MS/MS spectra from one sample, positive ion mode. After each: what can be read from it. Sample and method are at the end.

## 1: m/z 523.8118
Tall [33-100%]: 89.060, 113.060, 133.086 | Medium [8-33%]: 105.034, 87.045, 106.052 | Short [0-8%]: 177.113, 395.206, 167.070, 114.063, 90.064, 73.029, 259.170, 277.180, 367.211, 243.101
Small ions: 113.060 C6H9O2+, 89.060 C4H9O2+, 87.045 C4H7O2+, 73.029 C3H5O2+. Often a marker: 89.060 (polyethylene glycol unit); isomers are possible. Formula: undetermined. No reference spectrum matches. Eluted at 12.4 min.

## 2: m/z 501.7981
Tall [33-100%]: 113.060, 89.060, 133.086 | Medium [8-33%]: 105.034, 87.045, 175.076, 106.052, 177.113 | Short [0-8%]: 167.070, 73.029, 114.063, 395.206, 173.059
Small ions: 113.060 C6H9O2+, 89.060 C4H9O2+, 87.045 C4H7O2+, 73.029 C3H5O2+. Often a marker: 89.060 (polyethylene glycol unit); isomers are possible. Formula: undetermined. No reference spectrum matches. Eluted at 12.4 min.

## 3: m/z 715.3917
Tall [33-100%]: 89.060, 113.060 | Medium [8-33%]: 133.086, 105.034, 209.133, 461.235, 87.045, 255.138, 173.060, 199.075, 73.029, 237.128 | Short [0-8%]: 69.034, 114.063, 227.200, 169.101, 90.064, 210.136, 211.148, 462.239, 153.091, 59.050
Small ions: 113.060 C6H9O2+, 89.060 C4H9O2+, 87.045 C4H7O2+, 73.029 C3H5O2+, 69.034 C4H5O+. Often a marker: 89.060 (polyethylene glycol unit); isomers are possible. Formula: undetermined. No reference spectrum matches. Eluted at 12.4 min.

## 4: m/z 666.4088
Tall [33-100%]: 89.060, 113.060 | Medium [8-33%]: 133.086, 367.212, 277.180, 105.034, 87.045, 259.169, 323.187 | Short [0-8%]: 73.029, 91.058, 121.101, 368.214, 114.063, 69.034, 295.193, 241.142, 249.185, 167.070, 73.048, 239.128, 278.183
Small ions: 121.101 C9H13+, 113.060 C6H9O2+, 89.060 C4H9O2+, 87.045 C4H7O2+, 73.029 C3H5O2+, 69.034 C4H5O+. Often a marker: 89.060 (polyethylene glycol unit); isomers are possible. Formula: undetermined. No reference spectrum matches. Eluted at 12.4 min.

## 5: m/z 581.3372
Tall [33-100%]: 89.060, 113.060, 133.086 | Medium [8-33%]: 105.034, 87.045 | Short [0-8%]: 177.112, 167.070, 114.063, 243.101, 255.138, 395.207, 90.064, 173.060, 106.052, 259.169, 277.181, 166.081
Small ions: 113.060 C6H9O2+, 89.060 C4H9O2+, 87.045 C4H7O2+. Often a marker: 89.060 (polyethylene glycol unit); isomers are possible. Formula: undetermined. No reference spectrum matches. Eluted at 12.4 min.

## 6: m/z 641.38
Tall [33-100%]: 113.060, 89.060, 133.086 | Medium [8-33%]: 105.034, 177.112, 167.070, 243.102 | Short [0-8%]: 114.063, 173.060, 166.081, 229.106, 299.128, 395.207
Small ions: 113.060 C6H9O2+, 89.060 C4H9O2+. Often a marker: 89.060 (polyethylene glycol unit); isomers are possible. Formula: undetermined. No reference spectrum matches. Eluted at 12.4 min.

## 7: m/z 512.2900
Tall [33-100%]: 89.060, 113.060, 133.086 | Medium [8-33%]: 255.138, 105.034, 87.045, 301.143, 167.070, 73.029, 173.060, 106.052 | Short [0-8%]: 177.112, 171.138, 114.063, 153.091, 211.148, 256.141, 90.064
Small ions: 113.060 C6H9O2+, 89.060 C4H9O2+, 87.045 C4H7O2+, 73.029 C3H5O2+. Often a marker: 89.060 (polyethylene glycol unit); isomers are possible. Formula: undetermined. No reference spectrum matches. Eluted at 12.4 min.

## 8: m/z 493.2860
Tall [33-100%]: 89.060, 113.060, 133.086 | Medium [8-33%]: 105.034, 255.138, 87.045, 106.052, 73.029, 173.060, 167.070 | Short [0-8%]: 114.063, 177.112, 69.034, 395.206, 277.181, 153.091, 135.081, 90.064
Small ions: 113.060 C6H9O2+, 89.060 C4H9O2+, 87.045 C4H7O2+, 73.029 C3H5O2+, 69.034 C4H5O+. Often a marker: 89.060 (polyethylene glycol unit); isomers are possible. Formula: undetermined. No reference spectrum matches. Eluted at 12.4 min.

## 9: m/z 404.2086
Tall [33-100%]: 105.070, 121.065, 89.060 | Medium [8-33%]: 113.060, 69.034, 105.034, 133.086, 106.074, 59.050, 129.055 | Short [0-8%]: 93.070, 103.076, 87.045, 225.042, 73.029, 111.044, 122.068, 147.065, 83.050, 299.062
Small ions: 121.065 C8H9O+, 113.060 C6H9O2+, 111.044 C6H7O2+, 105.070 C8H9+, 103.076 C5H11O2+, 93.070 C7H9+, 89.060 C4H9O2+, 87.045 C4H7O2+, 73.029 C3H5O2+, 69.034 C4H5O+, 59.050 C3H7O+. Often a marker: 89.060 (polyethylene glycol unit); isomers are possible. Formula: undetermined. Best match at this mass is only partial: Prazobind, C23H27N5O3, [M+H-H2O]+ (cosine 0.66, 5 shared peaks). Eluted at 12.5 min.

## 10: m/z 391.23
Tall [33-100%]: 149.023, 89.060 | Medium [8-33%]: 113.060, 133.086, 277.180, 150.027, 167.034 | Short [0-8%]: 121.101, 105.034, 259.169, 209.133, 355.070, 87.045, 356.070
Small ions: 121.101 C9H13+, 113.060 C6H9O2+, 89.060 C4H9O2+. Often a marker: 89.060 (polyethylene glycol unit); isomers are possible. Formula: undetermined. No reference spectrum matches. Eluted at 12.5 min.

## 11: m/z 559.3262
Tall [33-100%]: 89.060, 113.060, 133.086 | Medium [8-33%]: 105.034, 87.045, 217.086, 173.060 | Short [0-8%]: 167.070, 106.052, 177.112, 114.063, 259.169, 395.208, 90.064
Small ions: 113.060 C6H9O2+, 89.060 C4H9O2+, 87.045 C4H7O2+. Often a marker: 89.060 (polyethylene glycol unit); isomers are possible. Formula: undetermined. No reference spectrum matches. Eluted at 12.5 min.

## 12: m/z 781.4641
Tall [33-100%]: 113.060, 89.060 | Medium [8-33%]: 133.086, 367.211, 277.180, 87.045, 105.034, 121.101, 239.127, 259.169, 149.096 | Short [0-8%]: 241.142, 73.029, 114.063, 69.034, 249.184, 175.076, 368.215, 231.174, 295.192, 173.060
Small ions: 121.101 C9H13+, 113.060 C6H9O2+, 89.060 C4H9O2+, 87.045 C4H7O2+, 73.029 C3H5O2+, 69.034 C4H5O+. Often a marker: 89.060 (polyethylene glycol unit); isomers are possible. Formula: undetermined. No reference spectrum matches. Eluted at 12.5 min.

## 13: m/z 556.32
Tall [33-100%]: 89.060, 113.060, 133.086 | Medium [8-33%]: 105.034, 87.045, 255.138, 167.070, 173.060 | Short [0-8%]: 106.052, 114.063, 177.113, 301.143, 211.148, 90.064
Small ions: 113.060 C6H9O2+, 89.060 C4H9O2+, 87.045 C4H7O2+. Often a marker: 89.060 (polyethylene glycol unit); isomers are possible. Formula: undetermined. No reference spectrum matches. Eluted at 12.5 min.

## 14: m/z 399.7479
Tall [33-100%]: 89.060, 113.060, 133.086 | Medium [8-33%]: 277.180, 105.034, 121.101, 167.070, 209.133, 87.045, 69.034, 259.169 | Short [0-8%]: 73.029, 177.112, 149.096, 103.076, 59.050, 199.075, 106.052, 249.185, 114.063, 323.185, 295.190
Small ions: 121.101 C9H13+, 113.060 C6H9O2+, 103.076 C5H11O2+, 89.060 C4H9O2+, 87.045 C4H7O2+, 73.029 C3H5O2+, 69.034 C4H5O+, 59.050 C3H7O+. Often a marker: 89.060 (polyethylene glycol unit); isomers are possible. Formula: undetermined. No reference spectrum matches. Eluted at 12.5 min.

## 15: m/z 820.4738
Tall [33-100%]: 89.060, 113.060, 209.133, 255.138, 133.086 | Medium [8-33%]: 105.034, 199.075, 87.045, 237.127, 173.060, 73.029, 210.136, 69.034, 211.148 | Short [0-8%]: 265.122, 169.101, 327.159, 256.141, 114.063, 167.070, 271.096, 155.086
Small ions: 113.060 C6H9O2+, 89.060 C4H9O2+, 87.045 C4H7O2+, 73.029 C3H5O2+, 69.034 C4H5O+. Often a marker: 89.060 (polyethylene glycol unit); isomers are possible. Formula: undetermined. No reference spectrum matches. Eluted at 12.5 min.

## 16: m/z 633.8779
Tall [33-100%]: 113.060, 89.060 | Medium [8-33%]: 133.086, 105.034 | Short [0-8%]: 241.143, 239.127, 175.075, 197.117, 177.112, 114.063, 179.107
Small ions: 113.060 C6H9O2+, 89.060 C4H9O2+. Often a marker: 89.060 (polyethylene glycol unit); isomers are possible. Formula: undetermined. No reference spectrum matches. Eluted at 12.5 min.

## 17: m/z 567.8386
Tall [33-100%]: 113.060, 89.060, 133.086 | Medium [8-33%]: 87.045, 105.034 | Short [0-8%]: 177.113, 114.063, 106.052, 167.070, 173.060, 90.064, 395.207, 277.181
Small ions: 113.060 C6H9O2+, 89.060 C4H9O2+, 87.045 C4H7O2+. Often a marker: 89.060 (polyethylene glycol unit); isomers are possible. Formula: undetermined. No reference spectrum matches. Eluted at 12.5 min.

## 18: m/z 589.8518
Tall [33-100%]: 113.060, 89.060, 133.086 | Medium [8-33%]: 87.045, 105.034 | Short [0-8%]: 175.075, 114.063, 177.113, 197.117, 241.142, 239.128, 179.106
Small ions: 113.060 C6H9O2+, 89.060 C4H9O2+, 87.045 C4H7O2+. Often a marker: 89.060 (polyethylene glycol unit); isomers are possible. Formula: undetermined. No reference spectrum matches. Eluted at 12.5 min.

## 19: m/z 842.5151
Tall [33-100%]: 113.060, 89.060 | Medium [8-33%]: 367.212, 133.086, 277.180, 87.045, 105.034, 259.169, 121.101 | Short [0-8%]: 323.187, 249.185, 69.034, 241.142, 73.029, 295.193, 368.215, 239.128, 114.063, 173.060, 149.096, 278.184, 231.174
Small ions: 121.101 C9H13+, 113.060 C6H9O2+, 89.060 C4H9O2+, 87.045 C4H7O2+, 73.029 C3H5O2+, 69.034 C4H5O+. Often a marker: 89.060 (polyethylene glycol unit); isomers are possible. Formula: undetermined. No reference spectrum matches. Eluted at 12.5 min.

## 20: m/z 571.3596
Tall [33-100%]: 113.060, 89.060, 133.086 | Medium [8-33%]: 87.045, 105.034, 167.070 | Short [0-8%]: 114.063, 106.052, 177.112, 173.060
Small ions: 113.060 C6H9O2+, 89.060 C4H9O2+, 87.045 C4H7O2+. Often a marker: 89.060 (polyethylene glycol unit); isomers are possible. Formula: undetermined. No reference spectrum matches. Eluted at 12.5 min.

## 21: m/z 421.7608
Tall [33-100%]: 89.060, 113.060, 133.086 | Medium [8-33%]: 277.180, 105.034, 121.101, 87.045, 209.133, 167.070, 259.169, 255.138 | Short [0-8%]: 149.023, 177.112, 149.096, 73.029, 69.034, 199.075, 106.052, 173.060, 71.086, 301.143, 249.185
Small ions: 121.101 C9H13+, 113.060 C6H9O2+, 89.060 C4H9O2+, 87.045 C4H7O2+, 73.029 C3H5O2+, 71.086 C5H11+, 69.034 C4H5O+. Often a marker: 89.060 (polyethylene glycol unit); isomers are possible. Formula: undetermined. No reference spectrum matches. Eluted at 12.5 min.

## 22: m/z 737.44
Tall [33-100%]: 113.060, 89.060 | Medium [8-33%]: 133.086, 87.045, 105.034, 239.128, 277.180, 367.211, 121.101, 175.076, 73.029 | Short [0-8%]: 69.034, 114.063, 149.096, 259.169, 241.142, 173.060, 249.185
Small ions: 121.101 C9H13+, 113.060 C6H9O2+, 89.060 C4H9O2+, 87.045 C4H7O2+, 73.029 C3H5O2+, 69.034 C4H5O+. Often a marker: 89.060 (polyethylene glycol unit); isomers are possible. Formula: undetermined. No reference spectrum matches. Eluted at 12.6 min.

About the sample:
Organism or sample type: Theonella swinhoei
Acquired on: Q Exactive
Preparation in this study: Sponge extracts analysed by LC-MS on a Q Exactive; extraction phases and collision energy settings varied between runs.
Dataset: Theonella swinhoei (white chemotype)
